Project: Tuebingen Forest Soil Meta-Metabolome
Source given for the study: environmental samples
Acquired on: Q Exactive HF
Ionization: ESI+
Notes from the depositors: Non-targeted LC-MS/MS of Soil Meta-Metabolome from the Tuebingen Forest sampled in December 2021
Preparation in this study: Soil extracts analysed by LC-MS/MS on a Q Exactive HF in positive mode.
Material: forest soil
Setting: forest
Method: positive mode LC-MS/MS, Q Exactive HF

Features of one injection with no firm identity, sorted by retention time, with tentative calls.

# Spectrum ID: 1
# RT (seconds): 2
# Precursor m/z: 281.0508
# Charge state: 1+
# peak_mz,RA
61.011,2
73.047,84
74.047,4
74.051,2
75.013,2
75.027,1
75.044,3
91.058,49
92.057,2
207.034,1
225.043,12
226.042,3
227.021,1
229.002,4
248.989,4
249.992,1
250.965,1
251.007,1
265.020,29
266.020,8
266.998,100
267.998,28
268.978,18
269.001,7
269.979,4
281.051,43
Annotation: Reads as siloxane background ion. Estimated probability 0.95.

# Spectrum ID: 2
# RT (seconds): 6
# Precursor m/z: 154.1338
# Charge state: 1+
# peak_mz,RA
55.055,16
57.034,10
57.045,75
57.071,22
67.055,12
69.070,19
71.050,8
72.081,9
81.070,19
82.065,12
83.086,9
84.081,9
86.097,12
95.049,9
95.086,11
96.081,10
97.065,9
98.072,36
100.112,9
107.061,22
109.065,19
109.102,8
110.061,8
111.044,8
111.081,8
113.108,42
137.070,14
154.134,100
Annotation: Tentative composition C8H16N3+. Estimated probability 0.82.
Fragment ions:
- 55.055 C4H7+ (C4H9N3 lost)
- 57.045 C2H5N2+ (C6H11N lost)
- 57.071 C4H9+ (C4H7N3 lost)
- 67.055 C5H7+ (C3H9N3 lost)
- 69.070 C5H9+ (C3H7N3 lost)
- 72.081 C4H10N+ (C4H6N2 lost)
- 81.070 C6H9+ (C2H7N3 lost)
- 82.065 C5H8N+ (C3H8N2 lost)
- 83.086 C6H11+ (C2H5N3 lost)
- 84.081 C5H10N+ (C3H6N2 lost)
- 86.097 C5H12N+ (C3H4N2 lost)
- 95.086 C7H11+ (CH5N3 lost)
- 96.081 C6H10N+ (C2H6N2 lost)
- 98.072 C4H8N3+ (C4H8 lost)
- 100.112 C6H14N+ (C2H2N2 lost)
- 113.108 C6H13N2+ (C2H3N lost)
- 154.134 precursor

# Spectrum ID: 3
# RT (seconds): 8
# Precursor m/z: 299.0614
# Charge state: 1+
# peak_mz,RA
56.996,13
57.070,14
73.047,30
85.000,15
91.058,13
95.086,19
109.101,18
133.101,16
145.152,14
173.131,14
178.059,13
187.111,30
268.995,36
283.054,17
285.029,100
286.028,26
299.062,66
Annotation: Small ions: 95.086 C7H11+, 57.070 C4H9+.

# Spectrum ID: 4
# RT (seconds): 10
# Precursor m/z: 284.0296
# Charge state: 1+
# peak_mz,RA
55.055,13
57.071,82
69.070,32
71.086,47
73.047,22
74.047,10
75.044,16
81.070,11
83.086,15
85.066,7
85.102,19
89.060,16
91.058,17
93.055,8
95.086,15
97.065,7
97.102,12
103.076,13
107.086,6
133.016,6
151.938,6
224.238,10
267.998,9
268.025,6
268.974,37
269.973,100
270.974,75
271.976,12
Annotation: Small ions: 93.055 C3H9O3+, 83.086 C6H11+, 81.070 C6H9+, 75.044 C3H7O2+, 69.070 C5H9+.

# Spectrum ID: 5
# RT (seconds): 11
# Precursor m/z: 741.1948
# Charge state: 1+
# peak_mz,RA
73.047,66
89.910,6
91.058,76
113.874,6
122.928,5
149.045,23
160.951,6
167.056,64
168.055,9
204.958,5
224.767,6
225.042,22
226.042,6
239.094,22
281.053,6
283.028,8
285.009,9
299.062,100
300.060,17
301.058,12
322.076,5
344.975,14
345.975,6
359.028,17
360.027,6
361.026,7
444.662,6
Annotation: Reads as siloxane background ion. Estimated probability 0.95.

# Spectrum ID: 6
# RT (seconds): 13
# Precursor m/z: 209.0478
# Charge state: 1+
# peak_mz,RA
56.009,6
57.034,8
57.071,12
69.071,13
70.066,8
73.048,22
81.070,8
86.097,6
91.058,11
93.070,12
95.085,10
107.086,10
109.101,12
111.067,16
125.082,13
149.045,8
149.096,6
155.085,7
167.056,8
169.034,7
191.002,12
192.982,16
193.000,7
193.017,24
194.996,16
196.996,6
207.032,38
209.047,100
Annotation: Small ions: 149.045 C5H9O5+, 111.067 C4H7N4+, 93.070 C7H9+, 81.070 C6H9+, 57.034 C3H5O+.

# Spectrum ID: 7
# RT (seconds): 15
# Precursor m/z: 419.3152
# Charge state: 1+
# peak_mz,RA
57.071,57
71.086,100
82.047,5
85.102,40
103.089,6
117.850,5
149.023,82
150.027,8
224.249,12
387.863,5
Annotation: Ion C26H43O4+, likely [M+H]+ of C26H42O4; structure open. Likely class: Benzene and substituted derivatives. Estimated probability 0.97.
Fragment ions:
- 57.071 C4H9+
- 71.086 C5H11+
- 85.102 C6H13+
- 149.023 C8H5O3+
Possible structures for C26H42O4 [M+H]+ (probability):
- Diisononyl phthalate, CC(C)CCCCCCOC(=O)c1ccccc1C(=O)OCCCCCCC(C)C (0.30)
- Bis(3,5,5-trimethylhexyl) phthalate, CC(CCOC(=O)c1ccccc1C(=O)OCCC(C)CC(C)(C)C)CC(C)(C)C (0.05)
- bis(2,4-dimethylheptyl) benzene-1,2-dicarboxylate, CCCC(C)CC(C)COC(=O)c1ccccc1C(=O)OCC(C)CC(C)CCC (0.03)
- not listed (0.62)

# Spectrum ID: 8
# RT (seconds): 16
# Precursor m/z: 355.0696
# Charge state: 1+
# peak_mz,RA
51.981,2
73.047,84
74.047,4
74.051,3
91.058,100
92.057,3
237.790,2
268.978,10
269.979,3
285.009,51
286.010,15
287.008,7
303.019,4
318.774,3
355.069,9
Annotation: Reads as siloxane background ion. Estimated probability 0.95.

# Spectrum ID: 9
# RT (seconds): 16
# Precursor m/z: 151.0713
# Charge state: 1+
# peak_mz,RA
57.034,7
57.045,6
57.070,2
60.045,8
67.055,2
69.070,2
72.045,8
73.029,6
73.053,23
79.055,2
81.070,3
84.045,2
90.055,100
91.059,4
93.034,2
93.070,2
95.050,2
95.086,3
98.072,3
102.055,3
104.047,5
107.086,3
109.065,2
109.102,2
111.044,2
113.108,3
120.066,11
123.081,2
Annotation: Tentative composition C4H11N2O4+. Estimated probability 0.80.
Fragment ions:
- 57.034 C3H5O+ (CH6N2O3 lost)
- 57.045 C2H5N2+ (C2H6O4 lost)
- 60.045 C2H6NO+ (C2H5NO3 lost)
- 72.045 C3H6NO+ (CH5NO3 lost)
- 73.029 C3H5O2+ (CH6N2O2 lost)
- 90.055 C3H8NO2+ (CH3NO2 lost)

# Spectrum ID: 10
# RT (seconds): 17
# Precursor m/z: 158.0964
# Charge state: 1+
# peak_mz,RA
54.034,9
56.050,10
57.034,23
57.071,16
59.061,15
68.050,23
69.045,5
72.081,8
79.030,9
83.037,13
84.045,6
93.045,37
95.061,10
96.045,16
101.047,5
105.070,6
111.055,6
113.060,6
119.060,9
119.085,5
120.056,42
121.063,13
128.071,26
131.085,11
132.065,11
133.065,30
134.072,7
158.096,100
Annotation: Small ions: 105.070 C8H9+.

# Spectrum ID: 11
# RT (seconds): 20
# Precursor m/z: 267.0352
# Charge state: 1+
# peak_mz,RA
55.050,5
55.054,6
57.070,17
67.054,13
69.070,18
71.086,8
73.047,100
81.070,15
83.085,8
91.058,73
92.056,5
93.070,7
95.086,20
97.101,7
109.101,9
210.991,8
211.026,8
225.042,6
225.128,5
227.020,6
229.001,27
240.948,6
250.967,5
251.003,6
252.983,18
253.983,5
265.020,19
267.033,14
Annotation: Small ions: 57.070 C4H9+, 55.054 C4H7+.

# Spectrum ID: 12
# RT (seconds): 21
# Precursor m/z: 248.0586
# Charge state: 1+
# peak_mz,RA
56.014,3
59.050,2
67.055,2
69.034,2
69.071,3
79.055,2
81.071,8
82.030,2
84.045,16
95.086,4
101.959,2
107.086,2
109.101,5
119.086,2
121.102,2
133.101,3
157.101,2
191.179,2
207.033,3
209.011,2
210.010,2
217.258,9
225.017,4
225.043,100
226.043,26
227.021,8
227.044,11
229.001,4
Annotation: Reads as siloxane background ion. Estimated probability 0.95.

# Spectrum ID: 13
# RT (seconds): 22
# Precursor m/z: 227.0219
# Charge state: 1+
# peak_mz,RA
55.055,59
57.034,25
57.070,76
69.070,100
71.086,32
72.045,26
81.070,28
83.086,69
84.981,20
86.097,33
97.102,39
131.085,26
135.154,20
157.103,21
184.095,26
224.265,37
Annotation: Small ions: 72.045 C3H6NO+, 71.086 C5H11+, 69.070 C5H9+, 57.070 C4H9+, 57.034 C3H5O+.

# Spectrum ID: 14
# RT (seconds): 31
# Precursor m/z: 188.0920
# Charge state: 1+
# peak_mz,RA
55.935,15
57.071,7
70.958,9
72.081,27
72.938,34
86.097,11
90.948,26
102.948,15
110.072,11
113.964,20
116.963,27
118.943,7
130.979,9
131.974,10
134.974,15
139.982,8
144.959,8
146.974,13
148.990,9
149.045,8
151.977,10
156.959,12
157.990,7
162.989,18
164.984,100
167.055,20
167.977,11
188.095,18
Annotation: Reads as siloxane background ion. A better scan would help confirm this. Estimated probability 0.93.

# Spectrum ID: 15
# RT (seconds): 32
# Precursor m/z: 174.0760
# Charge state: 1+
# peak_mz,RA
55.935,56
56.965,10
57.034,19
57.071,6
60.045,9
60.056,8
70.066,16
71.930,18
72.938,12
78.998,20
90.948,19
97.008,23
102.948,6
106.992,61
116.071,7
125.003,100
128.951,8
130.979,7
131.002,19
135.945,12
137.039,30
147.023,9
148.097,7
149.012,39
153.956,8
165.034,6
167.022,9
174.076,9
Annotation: Tentative composition C7H12NO4+. A better scan would help confirm this. Much of the strong signal is not assigned to this ion.

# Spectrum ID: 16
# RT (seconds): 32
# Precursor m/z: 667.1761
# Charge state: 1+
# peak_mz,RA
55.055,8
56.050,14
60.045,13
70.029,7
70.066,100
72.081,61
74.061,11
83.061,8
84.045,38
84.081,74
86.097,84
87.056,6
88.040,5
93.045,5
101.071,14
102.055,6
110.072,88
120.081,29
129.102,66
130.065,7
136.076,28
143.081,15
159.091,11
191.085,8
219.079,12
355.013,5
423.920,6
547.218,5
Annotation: Reads as siloxane background ion. A better scan would help confirm this. Estimated probability 0.93.

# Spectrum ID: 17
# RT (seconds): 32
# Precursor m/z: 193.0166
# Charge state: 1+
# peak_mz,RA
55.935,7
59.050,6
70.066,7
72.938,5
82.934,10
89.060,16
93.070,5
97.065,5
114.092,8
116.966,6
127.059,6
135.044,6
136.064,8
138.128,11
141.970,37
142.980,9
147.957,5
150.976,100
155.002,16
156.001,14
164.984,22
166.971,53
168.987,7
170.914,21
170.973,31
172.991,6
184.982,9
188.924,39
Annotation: Reads as inorganic or metal-containing ion. Estimated probability 0.65.

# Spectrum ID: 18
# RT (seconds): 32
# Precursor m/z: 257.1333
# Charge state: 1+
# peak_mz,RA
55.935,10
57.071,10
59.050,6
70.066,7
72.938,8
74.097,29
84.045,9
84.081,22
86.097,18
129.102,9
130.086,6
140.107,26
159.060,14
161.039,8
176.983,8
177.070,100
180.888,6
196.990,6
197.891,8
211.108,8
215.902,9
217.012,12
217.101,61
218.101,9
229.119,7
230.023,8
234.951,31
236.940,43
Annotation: Small ions: 140.107 C8H14NO+, 130.086 C6H12NO2+, 129.102 C6H13N2O+, 86.097 C5H12N+, 84.081 C5H10N+, 84.045 C4H6NO+, 74.097 C4H12N+, 70.066 C4H8N+.

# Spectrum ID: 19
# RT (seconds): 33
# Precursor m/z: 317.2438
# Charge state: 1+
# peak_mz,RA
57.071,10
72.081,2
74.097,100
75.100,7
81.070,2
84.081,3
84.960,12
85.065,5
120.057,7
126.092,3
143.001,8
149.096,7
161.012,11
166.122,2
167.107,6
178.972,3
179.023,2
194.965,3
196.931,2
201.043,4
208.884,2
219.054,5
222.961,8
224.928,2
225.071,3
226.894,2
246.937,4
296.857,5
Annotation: Small ions: 167.107 C10H15O2+, 85.065 C5H9O+.
